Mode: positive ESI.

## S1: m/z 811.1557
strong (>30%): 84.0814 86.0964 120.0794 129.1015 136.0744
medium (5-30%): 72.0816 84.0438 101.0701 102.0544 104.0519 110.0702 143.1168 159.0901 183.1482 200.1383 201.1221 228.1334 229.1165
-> By mass alone: 159.0901 C10H11N2+, 143.1168 C7H15N2O+, 136.0744 C8H10NO+, 129.1015 C6H13N2O+, 120.0794 C8H10N+, 110.0702 C5H8N3+, 102.0544 C4H8NO2+, 101.0701 C4H9N2O+, 84.0438 C4H6NO+. RT = 4.9 min

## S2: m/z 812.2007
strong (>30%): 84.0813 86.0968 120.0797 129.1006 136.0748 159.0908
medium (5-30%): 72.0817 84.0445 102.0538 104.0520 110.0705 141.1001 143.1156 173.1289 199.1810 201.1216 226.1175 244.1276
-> By mass alone: 159.0908 C10H11N2+, 136.0748 C8H10NO+, 120.0797 C8H10N+, 110.0705 C5H8N3+, 102.0538 C4H8NO2+. RT = 5.3 min

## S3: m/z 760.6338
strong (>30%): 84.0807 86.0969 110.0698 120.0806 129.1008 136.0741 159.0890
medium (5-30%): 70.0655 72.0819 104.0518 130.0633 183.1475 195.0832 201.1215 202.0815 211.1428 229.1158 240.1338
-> By mass alone: 136.0741 C8H10NO+, 129.1008 C6H13N2O+. RT = 4.9 min

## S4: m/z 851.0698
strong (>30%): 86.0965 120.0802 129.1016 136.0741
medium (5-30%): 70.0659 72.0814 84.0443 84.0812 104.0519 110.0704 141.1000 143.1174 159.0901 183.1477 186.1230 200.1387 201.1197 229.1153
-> By mass alone: 159.0901 C10H11N2+, 129.1016 C6H13N2O+, 120.0802 C8H10N+, 110.0704 C5H8N3+. RT = 4.9 min

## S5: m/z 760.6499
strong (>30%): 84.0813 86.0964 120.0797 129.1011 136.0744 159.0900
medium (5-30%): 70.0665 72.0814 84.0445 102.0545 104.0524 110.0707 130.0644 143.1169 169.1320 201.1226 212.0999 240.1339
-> By mass alone: 169.1320 C9H17N2O+, 159.0900 C10H11N2+, 143.1169 C7H15N2O+, 136.0744 C8H10NO+, 130.0644 C9H8N+, 129.1011 C6H13N2O+, 120.0797 C8H10N+, 110.0707 C5H8N3+, 102.0545 C4H8NO2+. RT = 4.9 min

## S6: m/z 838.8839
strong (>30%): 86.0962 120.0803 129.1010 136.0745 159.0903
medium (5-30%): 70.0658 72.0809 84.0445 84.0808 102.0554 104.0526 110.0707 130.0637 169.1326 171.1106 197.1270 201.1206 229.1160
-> By mass alone: 169.1326 C9H17N2O+, 159.0903 C10H11N2+, 136.0745 C8H10NO+, 130.0637 C9H8N+, 129.1010 C6H13N2O+, 120.0803 C8H10N+, 110.0707 C5H8N3+, 86.0962 C5H12N+. RT = 5.0 min

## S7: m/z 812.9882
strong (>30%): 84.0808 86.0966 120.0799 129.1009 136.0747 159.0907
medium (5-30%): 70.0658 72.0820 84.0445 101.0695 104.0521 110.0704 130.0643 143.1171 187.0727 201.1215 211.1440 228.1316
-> By mass alone: 159.0907 C10H11N2+, 143.1171 C7H15N2O+, 136.0747 C8H10NO+, 130.0643 C9H8N+, 129.1009 C6H13N2O+, 120.0799 C8H10N+, 110.0704 C5H8N3+. RT = 4.9 min

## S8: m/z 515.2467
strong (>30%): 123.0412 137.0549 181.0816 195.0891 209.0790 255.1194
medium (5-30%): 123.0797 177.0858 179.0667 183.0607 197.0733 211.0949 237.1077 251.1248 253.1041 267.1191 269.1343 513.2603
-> By mass alone: 123.0797 C8H11O+. RT = 10.3 min

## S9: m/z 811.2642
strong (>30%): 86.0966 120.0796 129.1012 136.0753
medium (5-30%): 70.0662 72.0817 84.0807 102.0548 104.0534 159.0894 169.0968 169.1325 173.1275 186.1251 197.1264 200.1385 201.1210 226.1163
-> By mass alone: 173.1275 C8H17N2O2+, 169.1325 C9H17N2O+, 129.1012 C6H13N2O+, 120.0796 C8H10N+. RT = 5.3 min

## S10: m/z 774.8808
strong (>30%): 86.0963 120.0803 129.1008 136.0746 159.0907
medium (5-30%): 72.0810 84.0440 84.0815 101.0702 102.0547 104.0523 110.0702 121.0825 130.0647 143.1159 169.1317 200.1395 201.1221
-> By mass alone: 159.0907 C10H11N2+, 136.0746 C8H10NO+, 129.1008 C6H13N2O+, 120.0803 C8H10N+, 110.0702 C5H8N3+, 102.0547 C4H8NO2+, 101.0702 C4H9N2O+, 86.0963 C5H12N+, 84.0440 C4H6NO+. RT = 4.9 min

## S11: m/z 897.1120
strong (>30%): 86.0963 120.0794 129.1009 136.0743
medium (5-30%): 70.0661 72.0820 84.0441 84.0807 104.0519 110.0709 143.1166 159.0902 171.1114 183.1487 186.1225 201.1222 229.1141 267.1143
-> By mass alone: 171.1114 C8H15N2O2+, 159.0902 C10H11N2+, 143.1166 C7H15N2O+, 136.0743 C8H10NO+, 129.1009 C6H13N2O+, 120.0794 C8H10N+, 110.0709 C5H8N3+, 86.0963 C5H12N+, 84.0441 C4H6NO+. RT = 4.9 min

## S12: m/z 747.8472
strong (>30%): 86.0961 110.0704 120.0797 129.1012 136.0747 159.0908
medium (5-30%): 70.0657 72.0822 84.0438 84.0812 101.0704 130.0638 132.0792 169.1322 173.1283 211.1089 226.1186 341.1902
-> By mass alone: 169.1322 C9H17N2O+, 159.0908 C10H11N2+, 136.0747 C8H10NO+, 130.0638 C9H8N+, 129.1012 C6H13N2O+, 120.0797 C8H10N+, 110.0704 C5H8N3+, 101.0704 C4H9N2O+, 86.0961 C5H12N+, 84.0438 C4H6NO+. RT = 5.1 min

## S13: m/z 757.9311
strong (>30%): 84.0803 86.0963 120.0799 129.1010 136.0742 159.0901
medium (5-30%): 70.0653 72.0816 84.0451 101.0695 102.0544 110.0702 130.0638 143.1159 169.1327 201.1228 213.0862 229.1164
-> By mass alone: 169.1327 C9H17N2O+, 159.0901 C10H11N2+, 136.0742 C8H10NO+, 130.0638 C9H8N+, 129.1010 C6H13N2O+, 120.0799 C8H10N+, 110.0702 C5H8N3+, 102.0544 C4H8NO2+, 86.0963 C5H12N+, 84.0803 C5H10N+. RT = 4.9 min

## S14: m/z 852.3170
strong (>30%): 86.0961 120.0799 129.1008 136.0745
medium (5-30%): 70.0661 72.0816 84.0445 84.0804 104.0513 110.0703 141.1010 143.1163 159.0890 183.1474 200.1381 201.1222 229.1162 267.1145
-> By mass alone: 143.1163 C7H15N2O+, 141.1010 C7H13N2O+, 136.0745 C8H10NO+, 129.1008 C6H13N2O+, 120.0799 C8H10N+, 110.0703 C5H8N3+, 86.0961 C5H12N+, 84.0804 C5H10N+. RT = 4.8 min

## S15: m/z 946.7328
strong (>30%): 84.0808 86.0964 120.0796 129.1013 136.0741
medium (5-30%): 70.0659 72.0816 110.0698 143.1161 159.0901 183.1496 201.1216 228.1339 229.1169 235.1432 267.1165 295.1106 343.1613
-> By mass alone: 159.0901 C10H11N2+, 129.1013 C6H13N2O+, 120.0796 C8H10N+. RT = 4.9 min

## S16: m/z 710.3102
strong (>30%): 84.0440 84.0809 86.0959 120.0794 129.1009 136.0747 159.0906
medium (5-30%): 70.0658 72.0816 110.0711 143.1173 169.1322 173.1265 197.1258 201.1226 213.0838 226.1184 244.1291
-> By mass alone: 169.1322 C9H17N2O+, 159.0906 C10H11N2+, 143.1173 C7H15N2O+, 136.0747 C8H10NO+, 129.1009 C6H13N2O+, 120.0794 C8H10N+, 86.0959 C5H12N+, 84.0440 C4H6NO+. RT = 4.9 min

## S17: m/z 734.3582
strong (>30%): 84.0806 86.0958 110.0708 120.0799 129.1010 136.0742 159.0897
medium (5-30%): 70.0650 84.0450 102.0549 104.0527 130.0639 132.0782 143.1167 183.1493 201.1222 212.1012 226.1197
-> By mass alone: 143.1167 C7H15N2O+, 136.0742 C8H10NO+, 130.0639 C9H8N+, 129.1010 C6H13N2O+, 120.0799 C8H10N+, 110.0708 C5H8N3+, 86.0958 C5H12N+, 84.0806 C5H10N+, 70.0650 C4H8N+. RT = 5.0 min

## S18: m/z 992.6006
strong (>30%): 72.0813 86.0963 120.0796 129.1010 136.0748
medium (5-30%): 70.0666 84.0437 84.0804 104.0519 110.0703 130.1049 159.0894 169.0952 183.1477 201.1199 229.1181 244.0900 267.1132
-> By mass alone: 136.0748 C8H10NO+, 129.1010 C6H13N2O+, 120.0796 C8H10N+, 110.0703 C5H8N3+, 84.0804 C5H10N+, 84.0437 C4H6NO+. RT = 4.9 min

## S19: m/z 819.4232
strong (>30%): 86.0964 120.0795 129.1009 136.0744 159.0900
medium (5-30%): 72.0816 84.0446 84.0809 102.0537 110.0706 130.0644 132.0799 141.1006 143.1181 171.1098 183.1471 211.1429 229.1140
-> By mass alone: 159.0900 C10H11N2+, 136.0744 C8H10NO+, 132.0799 C9H10N+, 130.0644 C9H8N+, 129.1009 C6H13N2O+, 120.0795 C8H10N+, 110.0706 C5H8N3+, 102.0537 C4H8NO2+. RT = 5.1 min

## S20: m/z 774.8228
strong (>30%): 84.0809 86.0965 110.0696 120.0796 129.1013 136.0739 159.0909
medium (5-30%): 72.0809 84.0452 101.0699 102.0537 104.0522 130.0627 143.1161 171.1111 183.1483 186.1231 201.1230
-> By mass alone: 171.1111 C8H15N2O2+, 159.0909 C10H11N2+, 129.1013 C6H13N2O+, 120.0796 C8H10N+, 102.0537 C4H8NO2+, 101.0699 C4H9N2O+. RT = 4.9 min

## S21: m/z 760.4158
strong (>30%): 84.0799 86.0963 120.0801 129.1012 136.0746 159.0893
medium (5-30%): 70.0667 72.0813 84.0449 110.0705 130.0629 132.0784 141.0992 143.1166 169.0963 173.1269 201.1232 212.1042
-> By mass alone: 173.1269 C8H17N2O2+, 169.0963 C8H13N2O2+, 143.1166 C7H15N2O+, 136.0746 C8H10NO+, 129.1012 C6H13N2O+, 120.0801 C8H10N+, 110.0705 C5H8N3+, 84.0799 C5H10N+. RT = 5.0 min

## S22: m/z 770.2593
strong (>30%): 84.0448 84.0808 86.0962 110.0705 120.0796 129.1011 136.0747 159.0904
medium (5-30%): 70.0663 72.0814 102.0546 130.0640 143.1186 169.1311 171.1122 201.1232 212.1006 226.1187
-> By mass alone: 159.0904 C10H11N2+, 136.0747 C8H10NO+, 130.0640 C9H8N+, 129.1011 C6H13N2O+, 120.0796 C8H10N+, 110.0705 C5H8N3+, 102.0546 C4H8NO2+, 86.0962 C5H12N+. RT = 5.0 min

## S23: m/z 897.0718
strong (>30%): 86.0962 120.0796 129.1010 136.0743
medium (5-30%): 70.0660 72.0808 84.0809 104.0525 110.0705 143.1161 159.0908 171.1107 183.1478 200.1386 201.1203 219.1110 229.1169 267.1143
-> By mass alone: 159.0908 C10H11N2+, 136.0743 C8H10NO+, 129.1010 C6H13N2O+, 120.0796 C8H10N+, 110.0705 C5H8N3+, 86.0962 C5H12N+. RT = 4.9 min

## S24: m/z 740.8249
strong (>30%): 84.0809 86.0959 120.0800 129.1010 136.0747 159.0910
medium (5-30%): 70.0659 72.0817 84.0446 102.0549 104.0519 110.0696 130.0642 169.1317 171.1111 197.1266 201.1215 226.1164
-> By mass alone: 171.1111 C8H15N2O2+, 169.1317 C9H17N2O+, 159.0910 C10H11N2+, 136.0747 C8H10NO+, 130.0642 C9H8N+, 129.1010 C6H13N2O+, 120.0800 C8H10N+, 86.0959 C5H12N+. RT = 4.9 min

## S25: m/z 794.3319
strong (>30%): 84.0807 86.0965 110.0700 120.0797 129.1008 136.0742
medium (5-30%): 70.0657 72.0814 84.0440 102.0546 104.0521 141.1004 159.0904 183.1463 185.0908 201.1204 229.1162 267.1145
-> By mass alone: 159.0904 C10H11N2+, 136.0742 C8H10NO+, 129.1008 C6H13N2O+, 120.0797 C8H10N+, 110.0700 C5H8N3+, 102.0546 C4H8NO2+, 84.0440 C4H6NO+. RT = 4.8 min

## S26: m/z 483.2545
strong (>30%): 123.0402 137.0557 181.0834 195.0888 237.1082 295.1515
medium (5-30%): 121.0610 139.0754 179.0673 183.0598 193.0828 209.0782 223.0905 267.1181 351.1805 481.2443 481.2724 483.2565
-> No annotation. RT = 10.1 min

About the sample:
Mass spectrometer: maXis
Run type: blank
Title: Rat Pelvic Floor Muscles Test Dataset Upload 2
